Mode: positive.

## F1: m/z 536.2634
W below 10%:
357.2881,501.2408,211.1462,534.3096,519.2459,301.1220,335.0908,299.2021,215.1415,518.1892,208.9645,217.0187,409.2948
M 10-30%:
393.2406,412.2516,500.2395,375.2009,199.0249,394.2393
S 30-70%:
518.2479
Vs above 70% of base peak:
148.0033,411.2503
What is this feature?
Likely formula C26H43NO7S ([M+Na]+, ion C26H43NNaO7S+). Class: Steroids and steroid derivatives. tR 4.0 min.
Chance of each structure for C26H43NO7S [M+Na]+: 0.18 7-oxo-taurodeoxycholate, CC(CCC(=O)NCCS(=O)(=O)O)C1CCC2C3C(=O)CC4CC(O)CCC4(C)C3CC(O)C12C | 0.82 not listed
Fragment ions: 335.0908: C15H20NaO5S+ | 301.1220: C16H22NaO2S+ | 199.0249: C8H7O6+

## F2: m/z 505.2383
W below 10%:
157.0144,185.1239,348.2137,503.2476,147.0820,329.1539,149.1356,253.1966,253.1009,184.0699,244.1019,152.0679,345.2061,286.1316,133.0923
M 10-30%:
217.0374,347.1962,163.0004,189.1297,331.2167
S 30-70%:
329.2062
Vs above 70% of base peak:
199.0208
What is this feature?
Tentative composition C25H38NaO9+. tR 4.0 min.
Fragment ions: 345.2061: C21H29O4+ | 329.2062: C19H30NaO3+ | 253.1966: C19H25+ | 253.1009: C20H13+ | 199.0208: C6H8NaO6+ | 163.0004: C6H4NaO4+

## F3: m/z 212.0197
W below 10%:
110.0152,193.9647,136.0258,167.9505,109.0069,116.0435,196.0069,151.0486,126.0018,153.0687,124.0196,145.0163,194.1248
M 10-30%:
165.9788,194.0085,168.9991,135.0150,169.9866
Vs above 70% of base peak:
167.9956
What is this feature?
Ion formula C9H10NOS2+; adduct and structure open. This scan alone may not settle the call. Some main peaks are unassigned, so the spectrum may be mixed. tR 4.1 min.

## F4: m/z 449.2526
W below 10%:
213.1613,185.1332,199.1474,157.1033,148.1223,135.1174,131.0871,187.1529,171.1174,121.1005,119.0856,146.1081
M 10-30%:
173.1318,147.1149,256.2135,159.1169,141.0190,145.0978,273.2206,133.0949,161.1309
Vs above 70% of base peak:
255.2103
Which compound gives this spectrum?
[M+H-H2O]+ of C25H38O8; a weak lead is Androsterone glucuronide, CC12CCC3C(CCC4CC(OC5OC(C(=O)O)C(O)C(O)C5O)CCC43C)C1CCC2=O or something close to it. This scan alone may not settle the call. tR 4.1 min.
Chance of each structure for C25H38O8 [M+H-H2O]+: 0.52 Androsterone glucuronide, CC12CCC3C(CCC4CC(OC5OC(C(=O)O)C(O)C(O)C5O)CCC43C)C1CCC2=O | 0.04 CC12CCC3C(CCC4CC(OC(=O)C(O)C(O)C(O)C(O)C=O)CCC43C)C1CCC2=O | 0.04 5alpha-dihydrotestosterone 17-O-(beta-glucuronate), CC12CCC(=O)CC1CCC1C2CCC2(C)C(OC3OC(C(=O)O)C(O)C(O)C3O)CCC12 | 0.40 not listed
Fragment ions: 273.2206: C19H29O+ | 255.2103: C19H27+ | 199.1474: C15H19+ | 185.1332: C14H17+ | 173.1318: C13H17+ | 171.1174: C13H15+ | 159.1169: C12H15+ | 141.0190: C6H5O4+ | 135.1174: C10H15+ | 121.1005: C9H13+ | 119.0856: C9H11+

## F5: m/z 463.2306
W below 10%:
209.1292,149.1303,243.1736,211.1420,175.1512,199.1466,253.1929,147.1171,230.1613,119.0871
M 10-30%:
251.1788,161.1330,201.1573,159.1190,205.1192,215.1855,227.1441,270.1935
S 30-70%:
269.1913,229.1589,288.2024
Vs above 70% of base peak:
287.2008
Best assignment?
Tentative composition C25H35O8+. tR 4.1 min.
Chance of each structure for C25H34O8 [M+H]+: 0.07 6-dehydrotestosterone 17-glucosiduronic acid, CC12CCC(=O)C=C1C=CC1C2CCC2(C)C(OC3OC(C(=O)O)C(O)C(O)C3O)CCC12 | 0.06 CC12CCC3C(CC=C4C=C(OC5OC(C(=O)O)C(O)C(O)C5O)CCC43C)C1CCC2=O | 0.87 not listed
Fragment ions: 287.2008: C19H27O2+ | 269.1913: C19H25O+ | 253.1929: C19H25+ | 251.1788: C19H23+ | 243.1736: C17H23O+ | 229.1589: C16H21O+ | 227.1441: C16H19O+ | 199.1466: C15H19+ | 161.1330: C12H17+ | 147.1171: C11H15+

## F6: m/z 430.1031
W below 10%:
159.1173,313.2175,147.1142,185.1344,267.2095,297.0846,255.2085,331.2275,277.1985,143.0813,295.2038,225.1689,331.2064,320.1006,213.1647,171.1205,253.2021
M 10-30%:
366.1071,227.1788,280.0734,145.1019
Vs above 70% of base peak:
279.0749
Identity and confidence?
Low-mass fragments fit 159.1173 C12H15+, 145.1019 C11H13+. No confident formula. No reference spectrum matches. tR 4.1 min.

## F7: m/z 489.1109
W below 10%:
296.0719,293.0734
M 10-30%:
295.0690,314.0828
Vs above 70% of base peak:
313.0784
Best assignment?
Tentative composition C20H20F3N2O9+. tR 4.0 min.
Chance of each structure for C20H19F3N2O9 [M+H]+: 0.14 Cc1c(Nc2ncc(O)cc2C(=O)OC2OC(C(=O)O)C(O)C(O)C2O)cccc1C(F)(F)F | 0.86 not listed

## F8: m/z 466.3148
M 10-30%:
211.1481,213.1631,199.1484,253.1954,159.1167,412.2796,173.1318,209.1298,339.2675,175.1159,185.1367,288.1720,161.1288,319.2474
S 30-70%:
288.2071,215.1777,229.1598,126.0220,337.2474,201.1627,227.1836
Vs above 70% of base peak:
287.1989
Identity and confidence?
Likely glycocholic acid, CC(CCC(=O)NCC(=O)O)C1CCC2C3C(O)CC4CC(O)CCC4(C)C3CC(O)C12C or a close isomer (C26H43NO6, [M+H]+). tR 4.1 min.
Chance of each structure for C26H43NO6 [M+H]+: 0.10 CC(CCC(=O)NCC(=O)O)C1CCC2C3(O)CCC4CC(O)CCC4(C)C3CC(O)C12C | 0.06 glycohyocholic acid, CC(CCC(=O)NCC(=O)O)C1CCC2C3C(O)C(O)C4CC(O)CCC4(C)C3CCC12C | 0.05 glycocholic acid, CC(CCC(=O)NCC(=O)O)C1CCC2C3C(O)CC4CC(O)CCC4(C)C3CC(O)C12C | 0.03 CC(CCC(=O)NCC(=O)O)C1CCC2C3CC(O)C4CC(O)CCC4(C)C3CC(O)C12C | 0.76 not listed
Fragment ions: 412.2796: C23H40O6+• | 339.2675: C24H35O+ | 319.2474: C17H35O5+ | 288.2071: C19H28O2+• | 288.1720: C18H24O3+• | 287.1989: C19H27O2+ | 253.1954: C19H25+ | 229.1598: C16H21O+ | 215.1777: C16H23+ | 213.1631: C16H21+ | 211.1481: C16H19+ | 201.1627: C15H21+ | 199.1484: C15H19+ | 173.1318: C13H17+ | 159.1167: C12H15+

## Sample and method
Source given for the study: animalia
MS platform: maXis
Preparation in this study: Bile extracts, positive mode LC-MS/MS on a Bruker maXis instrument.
Method: positive mode LC-MS/MS, maXis
Material: bile
Study: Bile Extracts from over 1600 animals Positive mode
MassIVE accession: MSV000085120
